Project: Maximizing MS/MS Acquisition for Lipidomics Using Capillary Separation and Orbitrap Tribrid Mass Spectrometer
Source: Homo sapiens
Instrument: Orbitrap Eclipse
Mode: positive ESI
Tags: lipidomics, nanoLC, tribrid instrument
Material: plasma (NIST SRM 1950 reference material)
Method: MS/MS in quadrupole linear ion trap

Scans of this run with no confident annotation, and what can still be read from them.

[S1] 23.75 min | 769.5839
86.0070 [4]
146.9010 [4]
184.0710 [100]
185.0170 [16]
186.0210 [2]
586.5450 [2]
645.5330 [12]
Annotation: Best ion formula, uncertain: C43H82N2O7P+.

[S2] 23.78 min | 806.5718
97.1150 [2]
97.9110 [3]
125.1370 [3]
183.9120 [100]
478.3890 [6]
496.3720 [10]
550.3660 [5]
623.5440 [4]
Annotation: Best ion formula, uncertain: C46H81NO8P+. This scan alone may not settle the call. Some main peaks are unassigned, so the spectrum may be mixed.

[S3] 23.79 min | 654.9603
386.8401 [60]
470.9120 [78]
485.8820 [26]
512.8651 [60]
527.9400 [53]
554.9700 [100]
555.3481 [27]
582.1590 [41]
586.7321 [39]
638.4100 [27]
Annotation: Likely inorganic or metal-containing ion. Confidence 0.65.

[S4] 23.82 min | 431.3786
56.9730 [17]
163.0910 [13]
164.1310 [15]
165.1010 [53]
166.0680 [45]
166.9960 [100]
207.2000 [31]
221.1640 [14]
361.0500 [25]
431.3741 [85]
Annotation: Not annotated.

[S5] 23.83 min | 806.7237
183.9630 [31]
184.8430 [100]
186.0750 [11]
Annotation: Best ion formula, uncertain: C50H96NO6+. Some main peaks are unassigned, so the spectrum may be mixed.

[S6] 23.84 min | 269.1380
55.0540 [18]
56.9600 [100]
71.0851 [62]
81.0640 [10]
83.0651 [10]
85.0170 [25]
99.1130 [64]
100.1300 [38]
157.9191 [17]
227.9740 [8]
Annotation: No annotation.

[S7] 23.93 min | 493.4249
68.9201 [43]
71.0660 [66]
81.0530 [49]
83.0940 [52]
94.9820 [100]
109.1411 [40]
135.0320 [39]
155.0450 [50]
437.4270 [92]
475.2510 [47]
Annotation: Best ion formula, uncertain: C31H57O4+. May be an in-source fragment.

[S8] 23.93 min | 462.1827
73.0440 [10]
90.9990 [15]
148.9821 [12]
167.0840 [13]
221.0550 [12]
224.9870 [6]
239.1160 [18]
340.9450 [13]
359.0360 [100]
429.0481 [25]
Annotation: Likely siloxane background ion. This scan alone may not settle the call. Confidence 0.93.

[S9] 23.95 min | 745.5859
146.9250 [2]
184.0370 [100] (C4H11NO5P+)
185.0331 [27]
186.0150 [10] (C3H9NO6P+)
385.2650 [3]
622.4340 [5]
Annotation: Tentatively the lipid PE O-36:3 (C41H78NO7P, [M+NH4]+). Confidence 0.55.

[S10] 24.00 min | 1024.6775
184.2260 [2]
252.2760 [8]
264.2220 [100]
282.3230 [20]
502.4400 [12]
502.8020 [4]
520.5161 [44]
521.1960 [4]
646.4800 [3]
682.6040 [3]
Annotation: Best ion formula, uncertain: C52H98NO18+. Some main peaks are unassigned, so the spectrum may be mixed.

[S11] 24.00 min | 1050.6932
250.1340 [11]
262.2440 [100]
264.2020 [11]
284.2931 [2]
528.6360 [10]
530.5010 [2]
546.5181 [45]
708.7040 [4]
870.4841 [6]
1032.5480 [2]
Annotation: Best ion formula, uncertain: C54H100NO18+. Some main peaks are unassigned, so the spectrum may be mixed.

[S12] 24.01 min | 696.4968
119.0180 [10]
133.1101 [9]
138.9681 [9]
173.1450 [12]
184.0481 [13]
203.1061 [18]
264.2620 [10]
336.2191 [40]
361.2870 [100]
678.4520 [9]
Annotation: Formula candidates: C39H71NO7P+ 0.41.

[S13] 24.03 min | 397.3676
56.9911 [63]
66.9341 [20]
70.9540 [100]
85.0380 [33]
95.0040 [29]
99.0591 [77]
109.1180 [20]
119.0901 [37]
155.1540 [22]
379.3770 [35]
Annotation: Unassigned.

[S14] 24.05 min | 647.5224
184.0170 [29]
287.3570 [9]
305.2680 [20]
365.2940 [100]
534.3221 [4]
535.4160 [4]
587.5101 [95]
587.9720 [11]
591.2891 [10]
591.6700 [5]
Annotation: Best ion formula, uncertain: C38H72NaO6+. This ion alone may not settle the call.

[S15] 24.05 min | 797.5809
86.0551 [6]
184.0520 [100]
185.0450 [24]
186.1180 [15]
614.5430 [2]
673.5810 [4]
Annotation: Tentatively the lipid PC 36:5 (C44H78NO8P, [M+NH4]+). Confidence 0.52.

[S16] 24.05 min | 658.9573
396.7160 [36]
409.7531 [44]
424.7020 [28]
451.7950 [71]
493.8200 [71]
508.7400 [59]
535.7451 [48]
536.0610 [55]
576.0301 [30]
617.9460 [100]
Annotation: Likely inorganic or metal-containing ion. Confidence 0.65.

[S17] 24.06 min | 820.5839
71.0361 [2]
86.1070 [12]
86.9980 [3]
162.9080 [2]
184.0961 [100] (C9H14NO3+)
185.1080 [15]
185.9370 [6]
639.5060 [5]
763.5150 [4]
Annotation: Tentatively the lipid PE 42:6 (C47H82NO8P, [M+H]+). Confidence 0.53.

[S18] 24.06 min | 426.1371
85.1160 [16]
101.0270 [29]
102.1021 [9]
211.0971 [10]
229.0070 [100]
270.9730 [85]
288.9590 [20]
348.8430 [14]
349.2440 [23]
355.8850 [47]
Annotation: Unassigned.

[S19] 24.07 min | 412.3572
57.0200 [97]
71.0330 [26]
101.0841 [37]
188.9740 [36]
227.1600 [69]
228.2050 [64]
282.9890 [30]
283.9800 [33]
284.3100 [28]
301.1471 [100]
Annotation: No confident match or formula.

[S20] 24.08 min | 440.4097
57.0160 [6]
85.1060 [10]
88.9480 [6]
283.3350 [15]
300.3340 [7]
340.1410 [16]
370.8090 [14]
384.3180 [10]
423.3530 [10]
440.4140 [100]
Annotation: Unknown.

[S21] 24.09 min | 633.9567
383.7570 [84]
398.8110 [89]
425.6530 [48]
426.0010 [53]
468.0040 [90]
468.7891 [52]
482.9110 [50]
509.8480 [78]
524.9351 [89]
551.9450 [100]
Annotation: Likely inorganic or metal-containing ion. Confidence 0.65.

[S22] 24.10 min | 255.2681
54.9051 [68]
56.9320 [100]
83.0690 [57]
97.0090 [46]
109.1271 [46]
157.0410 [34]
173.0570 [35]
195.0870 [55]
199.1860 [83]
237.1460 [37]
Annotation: No annotation.

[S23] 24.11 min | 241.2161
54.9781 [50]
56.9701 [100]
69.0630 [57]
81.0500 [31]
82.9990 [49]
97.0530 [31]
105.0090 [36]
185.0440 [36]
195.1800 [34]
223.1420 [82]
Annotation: Best ion formula, uncertain: C15H29O2+. Some main peaks are unassigned, so the spectrum may be mixed.

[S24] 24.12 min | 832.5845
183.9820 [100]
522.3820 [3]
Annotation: Best ion formula, uncertain: C48H83NO8P+. This ion alone may not settle the call. Some main peaks are unassigned, so the spectrum may be mixed.

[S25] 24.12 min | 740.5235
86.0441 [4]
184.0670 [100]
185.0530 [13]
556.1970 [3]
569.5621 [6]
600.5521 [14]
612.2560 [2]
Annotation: Best ion formula, uncertain: C41H75NO8P+. Some main peaks are unassigned, so the spectrum may be mixed.

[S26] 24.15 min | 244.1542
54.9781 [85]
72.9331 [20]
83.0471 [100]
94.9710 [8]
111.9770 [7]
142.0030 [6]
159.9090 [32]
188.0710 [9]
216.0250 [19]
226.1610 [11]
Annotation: Best ion formula, uncertain: C12H22NO4+. Some main peaks are unassigned, so the spectrum may be mixed.

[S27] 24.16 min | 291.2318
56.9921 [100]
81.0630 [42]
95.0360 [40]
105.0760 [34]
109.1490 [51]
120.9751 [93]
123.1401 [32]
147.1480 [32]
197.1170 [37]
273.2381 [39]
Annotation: Best ion formula, uncertain: C19H31O2+. Some main peaks are unassigned, so the spectrum may be mixed.

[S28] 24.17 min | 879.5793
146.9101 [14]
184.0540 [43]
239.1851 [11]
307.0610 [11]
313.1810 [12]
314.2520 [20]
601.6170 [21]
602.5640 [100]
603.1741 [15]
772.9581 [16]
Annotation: Best ion formula, uncertain: C45H85NO13P+. What was isolated is the M+1 isotope of that ion.

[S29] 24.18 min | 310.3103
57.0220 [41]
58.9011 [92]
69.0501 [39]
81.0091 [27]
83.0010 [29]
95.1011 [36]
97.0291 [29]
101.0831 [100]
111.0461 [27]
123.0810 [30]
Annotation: Best ion formula, uncertain: C20H40NO+.

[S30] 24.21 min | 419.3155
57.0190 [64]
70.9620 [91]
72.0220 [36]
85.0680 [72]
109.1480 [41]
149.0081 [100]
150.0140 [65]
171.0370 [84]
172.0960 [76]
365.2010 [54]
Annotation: Best ion formula, uncertain: C26H43O4+. Some main peaks are unassigned, so the spectrum may be mixed.

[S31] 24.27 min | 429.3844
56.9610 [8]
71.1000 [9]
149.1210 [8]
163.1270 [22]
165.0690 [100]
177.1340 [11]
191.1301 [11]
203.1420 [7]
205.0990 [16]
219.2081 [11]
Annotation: Formula candidates: C28H49N2O+ 0.17.

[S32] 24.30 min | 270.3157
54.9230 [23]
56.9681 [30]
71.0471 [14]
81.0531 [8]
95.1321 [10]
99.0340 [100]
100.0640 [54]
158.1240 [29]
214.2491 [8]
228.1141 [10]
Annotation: Best ion formula, uncertain: C18H40N+. Some main peaks are unassigned, so the spectrum may be mixed.

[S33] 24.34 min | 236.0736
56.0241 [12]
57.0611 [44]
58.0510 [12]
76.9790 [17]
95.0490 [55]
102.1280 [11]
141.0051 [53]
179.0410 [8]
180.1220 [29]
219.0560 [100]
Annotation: Unknown.

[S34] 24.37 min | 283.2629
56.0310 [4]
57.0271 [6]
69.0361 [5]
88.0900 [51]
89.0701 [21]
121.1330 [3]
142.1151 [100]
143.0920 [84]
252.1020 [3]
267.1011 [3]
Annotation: Best ion formula, uncertain: C18H35O2+. Some main peaks are unassigned, so the spectrum may be mixed.
